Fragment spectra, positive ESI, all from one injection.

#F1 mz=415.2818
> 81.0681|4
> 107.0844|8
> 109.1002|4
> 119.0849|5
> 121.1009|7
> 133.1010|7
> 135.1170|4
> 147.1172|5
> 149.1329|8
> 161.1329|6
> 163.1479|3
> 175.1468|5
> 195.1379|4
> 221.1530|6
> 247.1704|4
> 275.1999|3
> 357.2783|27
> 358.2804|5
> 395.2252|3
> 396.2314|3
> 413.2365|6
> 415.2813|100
Ion C24H40NaO4+, likely [M+Na]+ of C24H40O4; structure open. Class: Steroids and steroid derivatives. tR 5.9 min.
Candidates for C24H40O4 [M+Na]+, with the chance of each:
- Deoxycholic acid, CC(CCC(=O)O)C1CCC2C3CCC4CC(O)CCC4(C)C3CC(O)C12C 19%
- CC(CCC(=O)O)C1CCC2C3CCC4CC(O)CCC4(C)C3C(O)CC12C 12%
- 1beta,3alpha-Dihydroxy-5beta-cholan-24-oic Acid, CC(CCC(=O)O)C1CCC2C3CCC4CC(O)CC(O)C4(C)C3CCC12C 6%
- Isodeoxycholic acid, CC(CCC(=O)O)C1CCC2C3C(O)CC4CCCCC4(C)C3CC(O)C12C 6%
- CC(CCC(=O)O)C1CCC2C3CCC4(O)CC(O)CCC4(C)C3CCC12C 5%
- other 52%
Assigned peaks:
- 415.2813: C24H40NaO4+ (precursor)
- 275.1999: C18H27O2+
- 247.1704: C16H23O2+
- 221.1530: C14H21O2+
- 195.1379: C12H19O2+
- 163.1479: C12H19+
- 161.1329: C12H17+
- 149.1329: C11H17+
- 147.1172: C11H15+
- 135.1170: C10H15+
- 133.1010: C10H13+
- 121.1009: C9H13+
- 119.0849: C9H11+

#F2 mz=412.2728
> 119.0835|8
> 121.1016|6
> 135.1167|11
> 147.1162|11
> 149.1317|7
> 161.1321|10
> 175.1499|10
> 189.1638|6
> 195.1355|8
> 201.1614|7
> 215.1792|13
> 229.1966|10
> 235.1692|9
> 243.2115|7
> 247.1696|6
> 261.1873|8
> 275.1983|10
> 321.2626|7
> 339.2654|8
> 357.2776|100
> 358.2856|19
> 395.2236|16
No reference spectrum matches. Formula: undetermined. Low-mass fragments fit 161.1321 C12H17+, 149.1317 C11H17+, 147.1162 C11H15+, 135.1167 C10H15+, 121.1016 C9H13+. tR 5.9 min.

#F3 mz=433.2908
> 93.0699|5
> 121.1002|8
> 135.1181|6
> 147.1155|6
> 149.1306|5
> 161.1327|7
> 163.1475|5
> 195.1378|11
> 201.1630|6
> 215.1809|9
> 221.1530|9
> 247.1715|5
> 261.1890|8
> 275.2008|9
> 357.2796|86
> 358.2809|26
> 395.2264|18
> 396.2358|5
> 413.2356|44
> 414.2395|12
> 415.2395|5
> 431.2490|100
Ion formula probably C24H42NaO5+. Another ion of the same compound would help confirm this. Much of the strong signal is not assigned to this ion. tR 5.9 min.

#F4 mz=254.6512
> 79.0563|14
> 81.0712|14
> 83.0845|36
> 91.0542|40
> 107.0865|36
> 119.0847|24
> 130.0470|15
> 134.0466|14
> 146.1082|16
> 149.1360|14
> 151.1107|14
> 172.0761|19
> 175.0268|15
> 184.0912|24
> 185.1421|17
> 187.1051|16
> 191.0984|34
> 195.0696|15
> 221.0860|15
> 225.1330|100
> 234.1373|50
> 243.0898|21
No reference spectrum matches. Formula: undetermined. tR 6.0 min.

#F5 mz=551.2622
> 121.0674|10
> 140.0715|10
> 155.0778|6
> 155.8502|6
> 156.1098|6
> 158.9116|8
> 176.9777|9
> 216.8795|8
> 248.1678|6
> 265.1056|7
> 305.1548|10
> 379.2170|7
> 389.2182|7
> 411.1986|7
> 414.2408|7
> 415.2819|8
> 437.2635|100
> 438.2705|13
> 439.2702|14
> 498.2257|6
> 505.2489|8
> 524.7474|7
Ion formula probably C30H40NaO8+. A better scan would help confirm this. tR 6.0 min.
Assigned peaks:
- 437.2635: C26H38NaO4+
- 411.1986: C19H32NaO8+
- 389.2182: C19H33O8+
- 305.1548: C21H21O2+

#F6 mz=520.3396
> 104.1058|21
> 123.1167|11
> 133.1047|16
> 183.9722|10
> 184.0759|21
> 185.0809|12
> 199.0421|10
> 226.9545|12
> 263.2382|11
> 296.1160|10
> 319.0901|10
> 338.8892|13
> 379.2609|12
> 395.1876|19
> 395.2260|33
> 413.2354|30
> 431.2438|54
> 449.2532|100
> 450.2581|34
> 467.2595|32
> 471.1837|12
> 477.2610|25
Ion formula probably C26H51NO7P+. tR 6.0 min.

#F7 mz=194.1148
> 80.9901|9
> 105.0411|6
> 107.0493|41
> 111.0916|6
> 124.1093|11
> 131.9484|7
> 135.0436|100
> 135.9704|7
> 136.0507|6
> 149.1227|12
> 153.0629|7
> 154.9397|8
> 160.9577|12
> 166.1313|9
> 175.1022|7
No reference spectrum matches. Formula: undetermined. tR 6.0 min.

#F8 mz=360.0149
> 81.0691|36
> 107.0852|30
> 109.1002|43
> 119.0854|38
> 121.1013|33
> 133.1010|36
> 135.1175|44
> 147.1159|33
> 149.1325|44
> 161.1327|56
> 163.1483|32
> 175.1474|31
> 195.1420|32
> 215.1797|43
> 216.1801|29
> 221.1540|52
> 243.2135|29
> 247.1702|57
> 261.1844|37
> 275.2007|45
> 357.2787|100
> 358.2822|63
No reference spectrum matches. Formula: undetermined. Low-mass fragments fit 149.1325 C11H17+, 147.1159 C11H15+, 135.1175 C10H15+, 133.1010 C10H13+, 121.1013 C9H13+, 119.0854 C9H11+, 107.0852 C8H11+, 81.0691 C6H9+. tR 6.0 min.

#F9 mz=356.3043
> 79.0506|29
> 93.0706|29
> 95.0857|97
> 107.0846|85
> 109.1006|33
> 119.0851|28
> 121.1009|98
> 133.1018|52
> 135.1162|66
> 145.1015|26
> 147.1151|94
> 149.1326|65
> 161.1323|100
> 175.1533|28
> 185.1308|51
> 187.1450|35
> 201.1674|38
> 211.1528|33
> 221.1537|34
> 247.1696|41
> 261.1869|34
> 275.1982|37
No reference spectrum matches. Formula: undetermined. Low-mass fragments fit 161.1323 C12H17+, 149.1326 C11H17+, 145.1015 C11H13+, 135.1162 C10H15+, 133.1018 C10H13+, 121.1009 C9H13+, 119.0851 C9H11+, 109.1006 C8H13+, 95.0857 C7H11+, 93.0706 C7H9+. tR 6.1 min.

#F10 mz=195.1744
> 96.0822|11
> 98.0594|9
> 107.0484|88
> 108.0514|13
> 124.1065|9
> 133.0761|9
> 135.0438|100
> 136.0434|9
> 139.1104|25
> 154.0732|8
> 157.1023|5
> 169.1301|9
Composition C13H23O+; not identified further. A better scan would help confirm this. Much of the strong signal is not assigned to this ion. tR 6.1 min.

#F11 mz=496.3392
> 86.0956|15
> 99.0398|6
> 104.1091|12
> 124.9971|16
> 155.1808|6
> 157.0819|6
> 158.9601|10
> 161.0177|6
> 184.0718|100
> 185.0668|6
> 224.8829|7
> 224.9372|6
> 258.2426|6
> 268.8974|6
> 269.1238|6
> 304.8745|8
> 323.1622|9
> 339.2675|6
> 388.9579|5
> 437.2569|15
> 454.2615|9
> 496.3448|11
Composition C24H51NO7P+; not identified further. tR 6.2 min.

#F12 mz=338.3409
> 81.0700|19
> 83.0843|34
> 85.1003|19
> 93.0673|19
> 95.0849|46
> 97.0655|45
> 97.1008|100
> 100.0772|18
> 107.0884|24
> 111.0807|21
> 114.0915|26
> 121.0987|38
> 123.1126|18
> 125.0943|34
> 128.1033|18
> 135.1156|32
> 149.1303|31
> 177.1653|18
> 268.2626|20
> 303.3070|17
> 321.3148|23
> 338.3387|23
Composition C22H44NO+; not identified further. A better scan would help confirm this. tR 6.2 min.

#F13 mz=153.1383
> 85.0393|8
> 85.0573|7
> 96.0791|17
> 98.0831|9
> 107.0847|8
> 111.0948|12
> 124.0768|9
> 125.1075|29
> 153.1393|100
Composition C9H17N2+; not identified further. A better scan would help confirm this. tR 6.4 min.

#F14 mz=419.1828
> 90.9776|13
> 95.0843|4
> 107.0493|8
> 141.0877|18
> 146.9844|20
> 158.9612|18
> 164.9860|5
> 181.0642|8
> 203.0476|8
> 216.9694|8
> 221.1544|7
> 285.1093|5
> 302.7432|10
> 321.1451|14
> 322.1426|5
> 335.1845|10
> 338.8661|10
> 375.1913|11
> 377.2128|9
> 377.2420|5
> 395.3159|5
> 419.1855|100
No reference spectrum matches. Formula candidates: C17H33NaO8P+ (68% of fragment height). Precursor loses CO2 to 375.1913. Low-mass fragments fit 107.0493 C7H7O+. tR 6.4 min.

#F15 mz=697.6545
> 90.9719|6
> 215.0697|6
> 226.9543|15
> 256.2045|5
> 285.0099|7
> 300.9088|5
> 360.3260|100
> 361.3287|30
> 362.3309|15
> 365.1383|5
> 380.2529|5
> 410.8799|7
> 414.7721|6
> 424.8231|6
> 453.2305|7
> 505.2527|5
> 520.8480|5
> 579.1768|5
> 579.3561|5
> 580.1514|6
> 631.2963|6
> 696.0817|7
Ion formula probably C44H86N2NaO2+. A better scan would help confirm this. tR 6.5 min.
Assigned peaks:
- 360.3260: C24H42NO+

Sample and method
Source: Selenomonas noxia
Instrument: maXis
Preparation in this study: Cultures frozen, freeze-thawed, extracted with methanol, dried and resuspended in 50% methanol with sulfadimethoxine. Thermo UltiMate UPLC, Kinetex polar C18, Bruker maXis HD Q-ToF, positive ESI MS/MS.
Sample: method: polar C18 reverse phase, positive ESI, maXis Q-ToF; time: 72 h anaerobic incubation; material: bacterial culture; strain: Selenomonas noxia F0398; medium: reinforced clostridial medium with bile salts; extract: methanol
Dataset: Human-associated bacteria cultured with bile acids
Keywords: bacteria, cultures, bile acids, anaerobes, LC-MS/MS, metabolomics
